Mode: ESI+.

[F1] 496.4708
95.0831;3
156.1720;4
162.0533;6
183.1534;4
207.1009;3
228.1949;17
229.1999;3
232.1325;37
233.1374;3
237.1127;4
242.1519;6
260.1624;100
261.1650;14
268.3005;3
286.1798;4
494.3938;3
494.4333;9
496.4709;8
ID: Formula candidates: C31H62NO3+, score 0.81. Top candidate: [M+H]+ of C31H61NO3. RT = 10.7 min

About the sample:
Sample origin: Pseudomonas aeruginosa
Instrument: impact
Study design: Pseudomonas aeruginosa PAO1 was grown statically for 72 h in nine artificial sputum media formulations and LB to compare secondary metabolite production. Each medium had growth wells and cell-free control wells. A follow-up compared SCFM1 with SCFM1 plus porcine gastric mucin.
Sample: time: 72 h; medium: Soothill artificial sputum medium; setting: static 24-well plate, 37 C; strain: PAO1; porcine gastric mucin % w/v: 0.5
Dataset: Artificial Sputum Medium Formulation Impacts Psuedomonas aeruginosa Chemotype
